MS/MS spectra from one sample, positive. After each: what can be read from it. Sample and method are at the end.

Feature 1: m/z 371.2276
89.0603:87[C4H9O2+ (piece *CCOCCO)] 99.0821:2 131.0781:3 133.0853:92[C6H13O3+ (piece *CCOCCOCCO)] 134.0880:4 135.0577:2 150.0659:2 156.0001:2 177.1124:47[C8H17O4+ (piece *CCOCCOCCOCCO)] 178.1100:2 179.1168:2 193.0964:2 195.1258:4 197.0996:2 200.1137:2 205.0453:2 217.0574:2 218.0840:2 221.1377:6[C10H21O5+ (piece *CCOCCOCCOCCOCCO)] 265.1600:3 271.1291:2 282.1459:2 283.1436:2 283.1806:9 327.1985:10 328.2025:3 369.2203:4 371.2267:100[C16H35O9+ (precursor)]
What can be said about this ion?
Likely Octaethylene glycol, OCCOCCOCCOCCOCCOCCOCCOCCO (C16H34O9, [M+H]+). Likely class: Organooxygen compounds. Estimated probability 0.88. Eluted at 132 s.
Structure candidates for C16H34O9 [M+H]+, most likely first: Octaethylene glycol, OCCOCCOCCOCCOCCOCCOCCOCCO, p=0.88; not listed, p=0.12

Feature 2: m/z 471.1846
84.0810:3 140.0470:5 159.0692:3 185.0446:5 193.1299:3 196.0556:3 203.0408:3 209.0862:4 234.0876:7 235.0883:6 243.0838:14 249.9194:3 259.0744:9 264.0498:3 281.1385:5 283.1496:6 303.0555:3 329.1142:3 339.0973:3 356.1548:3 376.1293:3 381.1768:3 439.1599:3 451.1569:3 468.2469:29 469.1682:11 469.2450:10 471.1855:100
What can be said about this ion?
Tentative composition C20H32NaO11+. This ion alone may not settle the call. Eluted at 134 s.

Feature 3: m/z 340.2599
113.1052:10 114.0912:8[C6H12NO+] 123.0390:7 137.0234:5[C7H5O3+] 144.9788:4 153.0524:5 155.0333:6 161.0110:7 186.0717:7 189.0630:5 205.0906:6 209.1672:28 210.1428:5 214.0770:5 219.1158:8 226.1932:8 227.1755:36[C12H23N2O2+] 228.1009:5 232.0834:4 247.1350:5 249.1574:5 255.1053:8 281.0060:5 321.1251:6 322.2498:68[C18H32N3O2+ loss of H2O] 323.2559:11 338.1470:5 340.2592:100[C18H34N3O3+ (precursor)]
Identity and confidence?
Tentative composition C18H34N3O3+. Estimated probability 0.60. Eluted at 135 s.
Structure candidates for C18H33N3O3 [M+H]+, most likely first: O=C1CCCCCNC(=O)CCCCCNC(=O)CCCCCN1, p=0.44; not listed, p=0.56

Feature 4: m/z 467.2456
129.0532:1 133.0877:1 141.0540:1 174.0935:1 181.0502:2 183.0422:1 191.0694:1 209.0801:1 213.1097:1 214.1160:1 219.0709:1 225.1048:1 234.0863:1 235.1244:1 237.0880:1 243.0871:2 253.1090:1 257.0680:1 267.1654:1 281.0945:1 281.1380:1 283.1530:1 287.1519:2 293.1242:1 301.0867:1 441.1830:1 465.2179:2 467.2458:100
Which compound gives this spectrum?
Composition C19H40NaO11+; not identified further. This ion alone may not settle the call. Eluted at 136 s.

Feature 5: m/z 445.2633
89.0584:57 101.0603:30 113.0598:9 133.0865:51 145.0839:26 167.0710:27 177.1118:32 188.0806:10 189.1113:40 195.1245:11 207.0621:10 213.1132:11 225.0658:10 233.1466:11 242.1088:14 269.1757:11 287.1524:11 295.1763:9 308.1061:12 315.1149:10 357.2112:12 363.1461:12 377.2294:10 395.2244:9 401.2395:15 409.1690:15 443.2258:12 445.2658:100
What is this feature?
Tentative composition C19H41O11+. This scan alone may not settle the call. Eluted at 136 s.

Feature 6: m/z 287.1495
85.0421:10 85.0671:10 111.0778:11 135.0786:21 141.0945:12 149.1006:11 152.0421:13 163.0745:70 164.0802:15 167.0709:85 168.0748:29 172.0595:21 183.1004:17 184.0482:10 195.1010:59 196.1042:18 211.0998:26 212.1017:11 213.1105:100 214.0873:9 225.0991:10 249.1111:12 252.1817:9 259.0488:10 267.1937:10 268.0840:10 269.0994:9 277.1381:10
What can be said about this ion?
Tentative composition C14H23O6+. This scan alone may not settle the call. Eluted at 136 s.

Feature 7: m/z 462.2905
89.0610:18 133.0863:14[C6H13O3+] 141.0972:4 145.0845:12 149.0988:6 161.1332:4 187.0972:4 189.0484:6 189.1083:4 202.0813:6 205.0941:5 210.1143:4 219.0645:6[C12H11O4+] 224.0651:4 265.1417:8 266.1403:5 267.1597:4 279.1212:4 299.1337:4 321.1115:4 357.2108:7[C15H33O9+] 364.1640:4 442.2574:4 443.2677:4 445.2641:100[C19H41O11+ loss of NH3] 446.2661:20 447.2699:4 462.2928:19[C19H44NO11+ (precursor)]
Which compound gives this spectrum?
C19H44NO11+; most likely C19H40O11 as [M+NH4]+. No structure assigned. Likely class: Glycerolipids. This scan alone may not settle the call. Estimated probability 0.91. Eluted at 138 s.

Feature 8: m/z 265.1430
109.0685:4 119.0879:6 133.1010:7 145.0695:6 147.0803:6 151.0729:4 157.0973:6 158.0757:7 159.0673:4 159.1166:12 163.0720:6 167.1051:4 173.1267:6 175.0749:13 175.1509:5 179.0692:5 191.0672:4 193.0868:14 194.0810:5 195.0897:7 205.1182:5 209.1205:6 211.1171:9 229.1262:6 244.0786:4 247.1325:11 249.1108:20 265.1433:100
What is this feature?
C15H21O4+; most likely C15H20O4 as [M+H]+. No structure assigned. Eluted at 138 s.

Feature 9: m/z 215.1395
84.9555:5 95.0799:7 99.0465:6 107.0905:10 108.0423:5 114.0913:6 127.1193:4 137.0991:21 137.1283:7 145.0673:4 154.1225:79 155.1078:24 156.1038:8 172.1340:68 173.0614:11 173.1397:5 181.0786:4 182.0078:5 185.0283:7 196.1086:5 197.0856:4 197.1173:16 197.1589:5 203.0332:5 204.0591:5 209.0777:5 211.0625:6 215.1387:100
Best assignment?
Composition C10H19N2O3+; not identified further. This scan alone may not settle the call. Eluted at 142 s.

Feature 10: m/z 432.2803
87.0454:2 89.0592:22[C4H9O2+ (piece *CCOCCO)] 90.0628:2 131.0696:1 133.0856:32[C6H13O3+ (piece *CCOCCOCCO)] 134.0890:2 175.0974:1 177.1125:18[C8H17O4+ (piece *CCOCCOCCOCCO)] 178.1130:2 221.1394:6 265.1659:3 283.1786:1 303.0875:1 309.1929:2 327.2001:5[C14H31O8+ (piece *OCCOCCOCCOCCOCCOCCOCCO)] 371.2261:3 372.2350:2 415.2535:100[C18H39O10+ loss of NH3] 416.2575:15 417.2585:5 432.2798:37[C18H42NO10+ (precursor)]
Best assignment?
Likely Nonaethylene glycol, OCCOCCOCCOCCOCCOCCOCCOCCOCCO (C18H38O10, [M+NH4]+). Likely class: Organooxygen compounds. Estimated probability 0.87. Eluted at 143 s.
Structure candidates for C18H38O10 [M+NH4]+, most likely first: Nonaethylene glycol, OCCOCCOCCOCCOCCOCCOCCOCCOCCO, p=0.87; not listed, p=0.13

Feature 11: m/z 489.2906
89.0602:39[C4H9O2+] 101.0609:10 103.0402:5 131.0715:4 133.0861:79[C6H13O3+] 134.0921:6 145.0856:32[C7H13O3+] 163.0959:6[C7H15O4+] 177.1132:43 189.1103:32 195.1250:7 221.1376:11[C10H21O5+] 233.1415:5 239.1486:12[C10H23O6+] 265.1414:5 277.1690:5 285.0238:5 295.1733:8[C13H27O7+] 304.1217:5 315.0905:6 327.1290:4 327.1990:5 330.1477:5 339.0422:6 401.2421:18 445.2603:5 487.2859:5 489.2912:100
Which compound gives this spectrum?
Tentative composition C21H45O12+. Estimated probability 0.60. Eluted at 145 s.
Structure candidates for C21H44O12 [M+H]+, most likely first: OCCOCCOCC(COCCOCCO)(COCCOCCO)COCCOCCO, p=0.38; OCCOCCOCCOCC(COCCOCCOCCO)OCCOCCOCCO, p=0.05; COC(O)COCCOCCOCCOCCOCCOCCOCCOCCOCCO, p=0.04; not listed, p=0.53

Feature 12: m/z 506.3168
89.0597:18[C4H9O2+] 133.0846:15 163.0781:6 175.0960:6[C8H15O4+] 177.1113:19[C8H17O4+] 189.1149:11[C12H15NO+•] 190.1185:6 207.1316:5 221.1354:7 225.1081:10 249.0628:5 251.1206:6 251.1344:6 252.1244:5 265.1414:8 267.1483:7 274.0287:6 281.1498:6 282.0990:5 295.1496:5 415.2534:7[C18H39O10+ loss of C3H9NO2] 437.6991:6 467.2407:7 489.2899:100[C21H45O12+ loss of NH3] 490.2985:20 503.2300:6 504.2143:6 506.3121:29[C21H48NO12+ (precursor)]
Best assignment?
Tentative composition C21H48NO12+. This ion alone may not settle the call. Estimated probability 0.72. Eluted at 146 s.

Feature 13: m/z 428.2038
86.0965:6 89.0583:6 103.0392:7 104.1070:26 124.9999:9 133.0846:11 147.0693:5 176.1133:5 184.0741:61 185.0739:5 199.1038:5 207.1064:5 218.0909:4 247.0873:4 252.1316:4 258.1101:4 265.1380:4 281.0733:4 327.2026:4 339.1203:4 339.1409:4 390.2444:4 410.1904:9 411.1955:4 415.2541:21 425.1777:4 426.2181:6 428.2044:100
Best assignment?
Tentative composition C17H35NO9P+. This scan alone may not settle the call. Eluted at 147 s.

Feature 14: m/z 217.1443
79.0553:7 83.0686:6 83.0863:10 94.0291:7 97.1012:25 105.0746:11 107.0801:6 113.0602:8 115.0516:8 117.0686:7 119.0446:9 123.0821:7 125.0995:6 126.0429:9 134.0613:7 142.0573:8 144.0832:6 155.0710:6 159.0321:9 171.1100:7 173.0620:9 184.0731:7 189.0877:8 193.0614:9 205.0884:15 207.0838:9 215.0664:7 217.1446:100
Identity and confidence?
Low-mass fragments fit 113.0602 C6H9O2+, 97.1012 C7H13+. Eluted at 149 s.

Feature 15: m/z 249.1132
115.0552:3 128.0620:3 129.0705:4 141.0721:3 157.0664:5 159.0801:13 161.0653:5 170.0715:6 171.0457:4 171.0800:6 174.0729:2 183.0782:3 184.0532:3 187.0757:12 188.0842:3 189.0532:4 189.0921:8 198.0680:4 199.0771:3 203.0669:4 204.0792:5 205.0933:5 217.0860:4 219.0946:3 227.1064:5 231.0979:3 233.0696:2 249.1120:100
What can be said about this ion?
Composition C14H17O4+; not identified further. This scan alone may not settle the call. Eluted at 153 s.

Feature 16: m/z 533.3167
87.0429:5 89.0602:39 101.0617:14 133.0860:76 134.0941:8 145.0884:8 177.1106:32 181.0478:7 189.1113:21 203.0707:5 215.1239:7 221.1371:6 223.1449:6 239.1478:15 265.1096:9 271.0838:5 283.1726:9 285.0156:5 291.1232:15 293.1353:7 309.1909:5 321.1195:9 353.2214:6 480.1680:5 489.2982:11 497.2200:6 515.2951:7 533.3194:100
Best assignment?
Low-mass fragments fit 133.0860 C6H13O3+, 89.0602 C4H9O2+. Eluted at 153 s.

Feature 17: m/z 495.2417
137.0551:3[C3H9N2O4+] 151.0477:4[C5H8N2NaO2+] 181.0386:4 206.0889:3[C8H13N3NaO2+] 207.0804:4[C15H11O+] 211.0775:3 217.0606:3[C11H9N2O3+] 225.0937:3 249.0990:4 251.1216:7 253.1012:5 253.1216:6[C17H17O2+] 265.1006:6 265.1421:3 267.1164:4 267.1568:6 268.1632:5[C11H23N3NaO3+] 269.1758:3[C16H21N4+] 277.1250:5[C10H22NaO7+] 295.1259:7[C12H20N2NaO5+] 296.1290:5[C18H18NO3+] 311.1278:3[C19H19O4+] 315.0893:3[C9H16N4NaO7+] 315.1468:3 391.1173:3 493.1381:3 493.2619:5 495.2430:100[C21H36N4NaO8+ (precursor)]
Best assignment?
Tentative composition C21H36N4NaO8+. This ion alone may not settle the call. Estimated probability 0.69. Eluted at 154 s.

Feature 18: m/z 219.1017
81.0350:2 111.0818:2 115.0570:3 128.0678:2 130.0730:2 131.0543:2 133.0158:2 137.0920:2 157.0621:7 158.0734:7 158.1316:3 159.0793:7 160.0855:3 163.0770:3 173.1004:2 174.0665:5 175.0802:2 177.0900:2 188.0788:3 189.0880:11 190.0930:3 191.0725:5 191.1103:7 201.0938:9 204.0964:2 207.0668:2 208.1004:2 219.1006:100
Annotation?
Composition C13H15O3+; not identified further. Eluted at 154 s.

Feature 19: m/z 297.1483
125.0552:6 131.0481:13[C9H7O+] 150.1332:6 153.0666:8 161.0958:9[C11H13O+] 162.1028:10[C11H14O+•] 169.0744:6 197.0606:6 199.0728:7 211.0751:100[C14H11O2+ loss of C5H10O] 212.0790:13 213.0898:7[C14H13O2+ loss of C5H8O] 225.0899:26[C15H13O2+ loss of C4H8O] 226.0942:7 235.0793:7 236.0899:7 237.0912:28[C16H13O2+ loss of C3H8O] 245.1306:7 250.1031:8 253.1263:8 254.1263:6 276.0931:7 279.1036:10 279.1386:47[C19H19O2+ loss of H2O] 280.1430:30 281.1799:11 295.1544:13 297.1444:34
Identity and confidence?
Composition C19H21O3+; not identified further. This scan alone may not settle the call. Estimated probability 0.93. Eluted at 154 s.
